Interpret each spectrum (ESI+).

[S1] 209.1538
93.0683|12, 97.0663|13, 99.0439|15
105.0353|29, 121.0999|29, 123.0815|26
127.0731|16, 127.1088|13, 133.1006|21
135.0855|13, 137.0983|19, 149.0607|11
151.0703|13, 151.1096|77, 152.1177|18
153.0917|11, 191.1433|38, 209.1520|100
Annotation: The ion is C13H21O2+. Observed at 170 s.

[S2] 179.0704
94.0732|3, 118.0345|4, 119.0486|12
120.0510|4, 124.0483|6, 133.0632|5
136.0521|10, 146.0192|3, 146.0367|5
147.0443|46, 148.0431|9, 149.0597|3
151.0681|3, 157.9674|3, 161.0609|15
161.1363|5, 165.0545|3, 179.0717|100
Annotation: Neutral losses: CH4O to 147.0443, C2H4O2 to 119.0486. Observed at 171 s.

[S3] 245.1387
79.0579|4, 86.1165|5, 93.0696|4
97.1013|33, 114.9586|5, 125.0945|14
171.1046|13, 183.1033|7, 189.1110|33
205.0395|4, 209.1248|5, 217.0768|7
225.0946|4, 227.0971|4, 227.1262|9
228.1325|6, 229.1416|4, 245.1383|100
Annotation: The ion is C12H21O5+. Observed at 171 s.

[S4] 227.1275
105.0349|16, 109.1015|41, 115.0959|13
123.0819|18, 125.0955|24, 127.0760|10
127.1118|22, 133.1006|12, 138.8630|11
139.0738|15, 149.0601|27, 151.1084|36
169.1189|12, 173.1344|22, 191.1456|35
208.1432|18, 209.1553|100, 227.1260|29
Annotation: Best ion formula, uncertain: C12H19O4+. Some main peaks are unassigned, so the spectrum may be mixed. Observed at 172 s.

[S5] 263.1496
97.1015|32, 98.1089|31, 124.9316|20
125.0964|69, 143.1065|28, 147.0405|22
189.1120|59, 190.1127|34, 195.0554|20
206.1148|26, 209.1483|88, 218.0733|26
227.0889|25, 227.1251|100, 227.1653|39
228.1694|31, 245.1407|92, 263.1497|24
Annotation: Best ion formula, uncertain: C12H23O6+. This scan alone may not settle the call. Observed at 172 s.

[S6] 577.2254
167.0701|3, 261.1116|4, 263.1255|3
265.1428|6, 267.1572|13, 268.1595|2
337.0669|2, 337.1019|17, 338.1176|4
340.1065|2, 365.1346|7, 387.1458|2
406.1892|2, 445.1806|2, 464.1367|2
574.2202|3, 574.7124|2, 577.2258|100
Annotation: Best ion formula, uncertain: C27H38NaO12+. This scan alone may not settle the call. Observed at 172 s.
Fragment ions: m/z 167.0701 C9H11O3+; m/z 261.1116 C15H17O4+; m/z 263.1255 C13H20NaO4+; m/z 265.1428 C15H21O4+; m/z 365.1346 C20H22NaO5+; m/z 445.1806 C22H30NaO8+; m/z 577.2258 C27H38NaO12+ precursor

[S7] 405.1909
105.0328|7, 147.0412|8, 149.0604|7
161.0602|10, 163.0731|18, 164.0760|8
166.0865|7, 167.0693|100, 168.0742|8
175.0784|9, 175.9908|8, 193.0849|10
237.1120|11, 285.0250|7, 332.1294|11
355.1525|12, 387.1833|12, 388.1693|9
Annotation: Likely formula C22H28O7 ([M+H]+, ion C22H29O7+). Observed at 173 s.
Fragment ions: m/z 105.0328 C7H5O+; m/z 149.0604 C9H9O2+; m/z 161.0602 C10H9O2+; m/z 167.0693 C9H11O3+; m/z 193.0849 C11H13O3+; m/z 237.1120 C13H17O4+; m/z 355.1525 C21H23O5+ loss of CH6O2
Possible structures (probability): COc1cc(CCC(=O)CC(O)CCc2cc(OC)c(O)c(OC)c2)ccc1O as [M+H]+, p=0.19; 5,5'-Dimethoxysecoisolariciresinol, COc1cc(CC(CO)C(CO)Cc2cc(OC)c(O)c(OC)c2)cc(OC)c1O as [M+H-H2O]+, p=0.06; COc1cc(CCC(=O)c2c(O)cc(O)c(CCC(C)C)c2O)cc(OC)c1O as [M+H]+, p=0.05; not listed, p=0.70

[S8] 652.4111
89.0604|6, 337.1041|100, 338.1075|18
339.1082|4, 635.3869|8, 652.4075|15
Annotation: Best ion formula, uncertain: C28H62NO15+. Observed at 173 s.

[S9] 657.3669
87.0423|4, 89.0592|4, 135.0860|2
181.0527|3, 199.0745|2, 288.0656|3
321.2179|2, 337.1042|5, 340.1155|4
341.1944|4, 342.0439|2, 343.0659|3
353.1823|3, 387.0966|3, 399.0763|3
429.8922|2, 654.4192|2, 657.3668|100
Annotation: Best ion formula, uncertain: C28H58NaO15+. This ion alone may not settle the call. Observed at 173 s.

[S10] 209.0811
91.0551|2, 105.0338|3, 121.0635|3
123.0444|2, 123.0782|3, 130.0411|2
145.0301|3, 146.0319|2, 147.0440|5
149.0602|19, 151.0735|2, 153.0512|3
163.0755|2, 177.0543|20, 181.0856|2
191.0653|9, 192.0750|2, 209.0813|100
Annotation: Likely formula C11H12O4 ([M+H]+, ion C11H13O4+). This scan alone may not settle the call. Observed at 174 s.
Fragment ions: m/z 105.0338 C7H5O+; m/z 123.0444 C7H7O2+ loss of C4H6O2; m/z 147.0440 C9H7O2+ loss of C2H6O2; m/z 149.0602 C9H9O2+ loss of C2H4O2; m/z 163.0755 C10H11O2+ loss of CH2O2; m/z 177.0543 C10H9O3+ loss of CH4O; m/z 181.0856 C10H13O3+ loss of CO; m/z 209.0813 C11H13O4+ precursor
Possible structures for C11H12O4 [M+H]+ (probability): Sinapaldehyde, COc1cc(C=CC=O)cc(OC)c1O, p=0.31; Methyl ferulate, COC(=O)C=Cc1ccc(O)c(OC)c1, p=0.03; not listed, p=0.66

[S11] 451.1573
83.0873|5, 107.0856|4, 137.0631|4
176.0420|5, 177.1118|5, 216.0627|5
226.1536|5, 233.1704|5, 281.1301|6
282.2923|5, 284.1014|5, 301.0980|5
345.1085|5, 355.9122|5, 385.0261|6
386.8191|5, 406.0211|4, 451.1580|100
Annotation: Best ion formula, uncertain: C20H28NaO10+. This ion alone may not settle the call. Observed at 174 s.

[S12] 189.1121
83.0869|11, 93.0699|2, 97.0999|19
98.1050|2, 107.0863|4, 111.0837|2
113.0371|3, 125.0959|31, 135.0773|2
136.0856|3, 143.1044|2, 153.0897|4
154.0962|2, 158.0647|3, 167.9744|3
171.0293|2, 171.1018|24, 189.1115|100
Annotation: The ion is C9H17O4+. This scan alone may not settle the call. Observed at 177 s.
Fragment ions: m/z 93.0699 C7H9+ loss of C2H8O4; m/z 107.0863 C8H11+ loss of CH6O4; m/z 125.0959 C8H13O+ loss of CH2O2 + H2O; m/z 171.1018 C9H15O3+ loss of H2O; m/z 189.1115 C9H17O4+ precursor

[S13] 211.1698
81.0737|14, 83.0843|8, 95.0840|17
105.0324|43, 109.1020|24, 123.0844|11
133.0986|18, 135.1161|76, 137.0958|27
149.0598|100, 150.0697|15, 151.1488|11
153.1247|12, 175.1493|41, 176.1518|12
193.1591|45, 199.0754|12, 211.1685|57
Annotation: The ion is C13H23O2+. May be an in-source fragment. Observed at 178 s.

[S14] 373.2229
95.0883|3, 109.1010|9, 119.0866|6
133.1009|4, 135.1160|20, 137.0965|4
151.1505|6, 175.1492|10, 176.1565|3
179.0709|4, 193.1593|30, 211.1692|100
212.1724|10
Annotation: Tentatively CC1=C(CCC(C)OC2OC(CO)C(O)C(O)C2O)C(C)(C)CC(=O)C1 or a related isomer (C19H32O7, [M+H]+). Likely class: Fatty Acyls. Observed at 179 s.
Fragment ions: m/z 109.1010 C8H13+; m/z 135.1160 C10H15+; m/z 137.0965 C9H13O+; m/z 179.0709 C10H11O3+; m/z 193.1593 C13H21O+; m/z 211.1692 C13H23O2+
Possible structures for C19H32O7 [M+H]+ (probability): CC1=C(CCC(C)OC2OC(CO)C(O)C(O)C2O)C(C)(C)CC(=O)C1, p=0.55; not listed, p=0.45

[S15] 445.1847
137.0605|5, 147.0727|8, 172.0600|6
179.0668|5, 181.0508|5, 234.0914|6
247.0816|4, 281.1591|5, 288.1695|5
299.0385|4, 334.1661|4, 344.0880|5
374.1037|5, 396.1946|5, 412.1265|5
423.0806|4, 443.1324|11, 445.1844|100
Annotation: Best ion formula, uncertain: C22H30NaO8+. This scan alone may not settle the call. Observed at 179 s.

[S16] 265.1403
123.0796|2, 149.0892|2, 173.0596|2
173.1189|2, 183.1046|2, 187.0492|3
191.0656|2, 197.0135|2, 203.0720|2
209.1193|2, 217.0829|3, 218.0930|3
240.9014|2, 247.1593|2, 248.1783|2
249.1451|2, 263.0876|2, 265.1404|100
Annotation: Best ion formula, uncertain: C13H22NaO4+. This scan alone may not settle the call. Observed at 179 s.

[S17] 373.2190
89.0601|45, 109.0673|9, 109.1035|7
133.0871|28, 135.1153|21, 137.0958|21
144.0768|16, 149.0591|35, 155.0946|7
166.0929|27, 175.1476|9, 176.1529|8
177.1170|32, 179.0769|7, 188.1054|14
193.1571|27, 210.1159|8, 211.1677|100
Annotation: Small ions: 89.0601 C4H9O2+. Observed at 180 s.

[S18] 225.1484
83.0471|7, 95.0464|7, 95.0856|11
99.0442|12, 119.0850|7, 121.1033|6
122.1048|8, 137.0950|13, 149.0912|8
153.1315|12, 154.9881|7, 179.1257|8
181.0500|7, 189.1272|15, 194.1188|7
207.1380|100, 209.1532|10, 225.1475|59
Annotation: Likely formula C13H20O3 ([M+H]+, ion C13H21O3+). Observed at 180 s.
Fragment ions: m/z 95.0856 C7H11+; m/z 99.0442 C5H7O2+; m/z 119.0850 C9H11+; m/z 137.0950 C9H13O+ loss of C4H8O2; m/z 189.1272 C13H17O+ loss of 2 H2O; m/z 207.1380 C13H19O2+ loss of H2O; m/z 225.1475 C13H21O3+ precursor
Possible structures for C13H20O3 [M+H]+ (probability): Annuionone A, CC(=O)CCC1C2(C)COC1(C)CC(=O)C2, p=0.10; not listed, p=0.90

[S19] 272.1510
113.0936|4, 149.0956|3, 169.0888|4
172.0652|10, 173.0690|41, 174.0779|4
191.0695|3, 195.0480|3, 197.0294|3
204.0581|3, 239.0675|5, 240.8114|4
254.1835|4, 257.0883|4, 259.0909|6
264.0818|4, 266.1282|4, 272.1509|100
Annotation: Likely formula C14H17N5O ([M+H]+, ion C14H18N5O+). Observed at 180 s.
Fragment ions: m/z 149.0956 C10H13O+; m/z 173.0690 C8H7N5+•; m/z 174.0779 C8H8N5+ loss of C6H10O; m/z 272.1509 C14H18N5O+ precursor
Possible structures for C14H17N5O [M+H]+ (probability): 1,N6-4-Oxo-(2E)-nonenal-adenine, CCCCCC(=O)Cc1cnc2c3[nH]cnc3ncn12, p=0.06; O=C(Nc1cccc(CN2CCCC2)c1)c1cn[nH]n1, p=0.04; not listed, p=0.90

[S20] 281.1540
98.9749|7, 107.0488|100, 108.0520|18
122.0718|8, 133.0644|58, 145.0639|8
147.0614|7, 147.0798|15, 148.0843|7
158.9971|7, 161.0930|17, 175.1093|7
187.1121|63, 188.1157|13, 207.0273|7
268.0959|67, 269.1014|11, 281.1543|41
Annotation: Best ion formula, uncertain: C19H21O2+. Observed at 180 s.
Fragment ions: m/z 107.0488 C7H7O+; m/z 133.0644 C9H9O+; m/z 145.0639 C10H9O+; m/z 147.0798 C10H11O+; m/z 187.1121 C13H15O+ loss of C6H6O; m/z 281.1543 C19H21O2+ precursor
Possible structures (probability): 4-[7-(4-hydroxyphenyl)hepta-1,6-dienyl]phenol, Oc1ccc(C=CCCCC=Cc2ccc(O)cc2)cc1 as [M+H]+, p=0.19; 1,7-bis(4-hydroxyphenyl)-(6E)-6-hepten-3-ol, Oc1ccc(C=CCCC(O)CCc2ccc(O)cc2)cc1 as [M+H-H2O]+, p=0.11; not listed, p=0.70

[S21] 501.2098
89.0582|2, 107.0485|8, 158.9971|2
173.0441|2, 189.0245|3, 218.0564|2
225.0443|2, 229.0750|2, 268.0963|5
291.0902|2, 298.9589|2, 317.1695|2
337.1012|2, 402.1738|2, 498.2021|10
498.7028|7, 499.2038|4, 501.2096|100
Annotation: Best ion formula, uncertain: C25H34NaO9+. This scan alone may not settle the call. Observed at 180 s.

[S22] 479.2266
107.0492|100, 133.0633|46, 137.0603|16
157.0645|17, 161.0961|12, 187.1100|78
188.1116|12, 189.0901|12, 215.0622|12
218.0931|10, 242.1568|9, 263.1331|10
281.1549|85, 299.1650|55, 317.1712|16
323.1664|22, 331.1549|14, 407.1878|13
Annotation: Best ion formula, uncertain: C25H35O9+. This scan alone may not settle the call. Observed at 181 s.

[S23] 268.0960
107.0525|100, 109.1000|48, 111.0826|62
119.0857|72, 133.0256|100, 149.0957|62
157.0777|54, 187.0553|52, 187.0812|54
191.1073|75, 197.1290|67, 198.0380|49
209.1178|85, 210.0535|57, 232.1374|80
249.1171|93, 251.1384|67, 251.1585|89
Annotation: Best ion formula, uncertain: C16H14NO3+. This scan alone may not settle the call. Observed at 182 s.

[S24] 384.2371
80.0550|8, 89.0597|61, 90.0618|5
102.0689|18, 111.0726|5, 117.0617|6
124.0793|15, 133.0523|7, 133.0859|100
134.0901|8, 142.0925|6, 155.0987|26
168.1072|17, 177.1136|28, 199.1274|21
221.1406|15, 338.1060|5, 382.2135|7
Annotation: Best ion formula, uncertain: C20H34NO6+. This scan alone may not settle the call. Observed at 183 s.
Fragment ions: m/z 89.0597 C4H9O2+; m/z 133.0859 C6H13O3+; m/z 177.1136 C11H15NO+•; m/z 221.1406 C13H19NO2+•

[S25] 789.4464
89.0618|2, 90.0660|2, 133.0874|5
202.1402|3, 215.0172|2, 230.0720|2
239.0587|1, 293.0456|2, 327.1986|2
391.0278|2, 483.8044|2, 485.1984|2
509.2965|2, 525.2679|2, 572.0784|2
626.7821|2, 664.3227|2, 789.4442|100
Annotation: Best ion formula, uncertain: C34H70NaO18+. This ion alone may not settle the call. Observed at 183 s.

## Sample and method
Organism or sample type: Homo sapiens
Instrument: maXis
Study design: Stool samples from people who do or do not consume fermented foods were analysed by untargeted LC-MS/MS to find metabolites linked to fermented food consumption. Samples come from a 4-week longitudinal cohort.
Sample: material: feces
Data set: Danone fermentation study
Tags: fecal, fermentation, fermented foods
MassIVE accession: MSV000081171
